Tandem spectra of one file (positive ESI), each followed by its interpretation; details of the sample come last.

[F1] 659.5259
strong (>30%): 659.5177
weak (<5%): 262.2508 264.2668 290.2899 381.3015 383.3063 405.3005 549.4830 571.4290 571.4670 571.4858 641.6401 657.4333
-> Best ion formula, uncertain: C39H72NaO6+. This ion alone may not settle the call. Observed at 509 s.

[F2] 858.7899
strong (>30%): 559.4724 561.4868 573.4866 587.5029 599.5026 841.7275
medium (5-30%): 184.0732 563.5015 575.5015 585.4867 601.5179 603.5343 823.7151
weak (<5%): 261.2209 263.2367 339.2894 547.4749 549.4883 571.4720 589.5198 856.0110
-> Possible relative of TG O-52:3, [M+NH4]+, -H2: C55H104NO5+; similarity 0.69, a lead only. Observed at 606 s.

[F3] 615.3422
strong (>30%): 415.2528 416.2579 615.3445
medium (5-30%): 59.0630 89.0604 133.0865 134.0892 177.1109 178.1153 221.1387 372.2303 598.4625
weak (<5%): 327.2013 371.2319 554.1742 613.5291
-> By mass alone: 133.0865 C6H13O3+, 89.0604 C4H9O2+. Observed at 108 s.

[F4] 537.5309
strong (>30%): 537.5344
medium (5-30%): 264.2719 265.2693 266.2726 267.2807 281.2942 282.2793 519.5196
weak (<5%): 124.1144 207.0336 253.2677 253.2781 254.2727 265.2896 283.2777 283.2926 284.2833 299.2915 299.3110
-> Mass differences fit H2O to 519.5196. Peaks explained: 282.2793 C18H36NO+, 281.2942 C18H37N2+, 265.2896 C19H37+. Best ion formula, uncertain: C34H69N2O2+. Observed at 431 s.

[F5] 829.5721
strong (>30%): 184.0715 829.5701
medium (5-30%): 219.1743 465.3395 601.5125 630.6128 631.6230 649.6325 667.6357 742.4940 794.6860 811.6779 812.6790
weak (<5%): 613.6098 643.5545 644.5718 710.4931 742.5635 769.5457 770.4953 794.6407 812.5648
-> Fragments: 770.4953 C41H73NO10P+, 769.5457 C42H78N2O8P+, 644.5718 C38H79NO4P+, 219.1743 C15H23O+. Best ion formula, uncertain: C44H82N2O10P+. Observed at 403 s.

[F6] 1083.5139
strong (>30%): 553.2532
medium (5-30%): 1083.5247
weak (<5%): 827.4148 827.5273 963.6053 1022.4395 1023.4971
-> Best ion formula, uncertain: C66H76NaO12+. This ion alone may not settle the call. Some main peaks are unassigned, so the spectrum may be mixed. Observed at 134 s.

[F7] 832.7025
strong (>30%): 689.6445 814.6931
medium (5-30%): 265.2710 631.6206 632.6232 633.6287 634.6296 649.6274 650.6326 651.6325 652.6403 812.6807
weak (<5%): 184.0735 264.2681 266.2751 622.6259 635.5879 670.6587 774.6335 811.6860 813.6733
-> Mass differences fit H2O to 814.6931, C6H12O6 to 652.6403. Observed at 495 s.

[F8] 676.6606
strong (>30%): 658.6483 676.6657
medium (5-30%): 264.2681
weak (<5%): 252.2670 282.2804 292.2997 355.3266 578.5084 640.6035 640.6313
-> Mass differences fit H2O to 658.6483. Tentatively the lipid Cer 44:2;O2 (C44H85NO3, [M+H]+). Observed at 504 s.

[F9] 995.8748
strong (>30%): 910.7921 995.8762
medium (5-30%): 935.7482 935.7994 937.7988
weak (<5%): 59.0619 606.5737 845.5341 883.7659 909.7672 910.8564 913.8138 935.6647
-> Best ion formula, uncertain: C63H115N2O6+. This ion alone may not settle the call. Observed at 647 s.

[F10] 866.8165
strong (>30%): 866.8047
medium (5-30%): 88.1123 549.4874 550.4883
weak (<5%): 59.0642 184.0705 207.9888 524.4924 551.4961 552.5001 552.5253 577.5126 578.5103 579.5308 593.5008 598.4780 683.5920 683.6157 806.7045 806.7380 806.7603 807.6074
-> Assigned ions: 806.7603 C51H100NO5+, 683.6157 C42H83O6+, 552.5001 C34H66NO4+. Best ion formula, uncertain: C54H108NO6+. Observed at 621 s.

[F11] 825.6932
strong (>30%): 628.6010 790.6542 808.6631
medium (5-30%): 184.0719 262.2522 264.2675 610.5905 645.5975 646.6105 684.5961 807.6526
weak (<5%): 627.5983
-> Mass differences fit NH3 to 808.6631, H2O + NH3 to 790.6542. Best ion formula, uncertain: C48H93N2O8+. This ion alone may not settle the call. Observed at 455 s.

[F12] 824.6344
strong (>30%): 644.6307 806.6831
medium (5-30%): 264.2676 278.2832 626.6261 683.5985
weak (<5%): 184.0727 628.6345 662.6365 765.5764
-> Best ion formula, uncertain: C46H91KNO8+. This ion alone may not settle the call. Observed at 484 s.

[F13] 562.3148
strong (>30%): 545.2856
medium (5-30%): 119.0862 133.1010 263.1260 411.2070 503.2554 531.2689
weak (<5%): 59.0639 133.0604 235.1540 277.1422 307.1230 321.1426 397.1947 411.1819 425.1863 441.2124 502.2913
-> Mass differences fit NH3 to 545.2856. By mass alone: 133.1010 C10H13+, 119.0862 C9H11+. Observed at 153 s.

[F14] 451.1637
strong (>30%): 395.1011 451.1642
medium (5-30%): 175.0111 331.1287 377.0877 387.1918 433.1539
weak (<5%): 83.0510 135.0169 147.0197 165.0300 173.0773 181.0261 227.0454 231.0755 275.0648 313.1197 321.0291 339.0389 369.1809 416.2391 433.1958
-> Mass differences fit H2O to 433.1539, C4H8 to 395.1011. Ranked ion formulas (unconfirmed): C21H28N2O7P+ 0.31. Observed at 22 s.

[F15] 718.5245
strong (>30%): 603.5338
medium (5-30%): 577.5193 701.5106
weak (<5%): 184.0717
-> Ranked ion formulas (unconfirmed): C42H72NO8+ 0.29. Observed at 746 s.

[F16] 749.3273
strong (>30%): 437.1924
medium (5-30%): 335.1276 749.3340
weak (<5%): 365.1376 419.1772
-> Ranked ion formulas (unconfirmed): C38H54O13P+ 0.12. Observed at 63 s.

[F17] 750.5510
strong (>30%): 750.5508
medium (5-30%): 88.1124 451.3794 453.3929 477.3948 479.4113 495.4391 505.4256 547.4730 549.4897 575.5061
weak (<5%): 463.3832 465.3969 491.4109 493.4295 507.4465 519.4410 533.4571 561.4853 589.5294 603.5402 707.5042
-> Mass differences fit C8H13NO5 to 547.4730. By mass alone: 88.1124 C5H14N+. Ranked ion formulas (unconfirmed): C43H76NO9+ 0.45. Observed at 563 s.

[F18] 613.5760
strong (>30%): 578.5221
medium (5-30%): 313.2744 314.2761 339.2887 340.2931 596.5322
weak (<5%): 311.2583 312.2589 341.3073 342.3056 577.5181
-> Ranked ion formulas (unconfirmed): C38H77O5+ 0.53. Top candidate: [M+H]+ of C38H76O5. Observed at 481 s.

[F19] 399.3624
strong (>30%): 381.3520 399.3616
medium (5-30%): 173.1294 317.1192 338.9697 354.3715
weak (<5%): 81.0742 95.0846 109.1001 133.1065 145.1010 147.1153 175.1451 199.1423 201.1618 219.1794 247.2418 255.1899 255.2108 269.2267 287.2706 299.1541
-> Mass differences fit H2O to 381.3520. Fragments: 381.3520 C28H45+, 247.2418 C18H31+, 145.1010 C11H13+, 109.1001 C8H13+. Likely formula C28H46O ([M+H]+, ion C28H47O+). Class: Steroids and steroid derivatives. Observed at 300 s.
Possible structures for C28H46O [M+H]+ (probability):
- fecosterol, C=C(CCC(C)C1CCC2C3=C(CCC21C)C1(C)CCC(O)CC1CC3)C(C)C, p=0.27
- 4alpha-methylzymosterol, CC(C)=CCCC(C)C1CCC2C3=C(CCC21C)C1(C)CCC(O)C(C)C1CC3, p=0.14
- ergosta-5,7-dien-3betabeta-ol, CC(C)C(C)CCC(C)C1CCC2C3=CC=C4CC(O)CCC4(C)C3CCC21C, p=0.08
- not listed, p=0.51

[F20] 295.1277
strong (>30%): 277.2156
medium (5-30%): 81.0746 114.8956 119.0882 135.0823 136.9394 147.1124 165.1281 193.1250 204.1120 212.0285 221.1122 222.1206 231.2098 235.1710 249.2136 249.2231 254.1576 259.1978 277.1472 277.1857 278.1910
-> Best ion formula, uncertain: C14H19N2O5+. The call may need more than this one scan. Observed at 29 s.

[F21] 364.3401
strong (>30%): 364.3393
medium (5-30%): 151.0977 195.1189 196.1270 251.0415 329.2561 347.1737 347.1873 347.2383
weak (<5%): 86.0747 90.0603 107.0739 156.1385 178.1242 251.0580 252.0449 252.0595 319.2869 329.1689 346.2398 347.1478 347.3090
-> By mass alone: 156.1385 C9H18NO+. Observed at 110 s.

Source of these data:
Sample origin: Mus musculus
Strain: C57BL/6
Treatment: control diet
Time: 16 weeks of age
Material: sciatic nerve
Study: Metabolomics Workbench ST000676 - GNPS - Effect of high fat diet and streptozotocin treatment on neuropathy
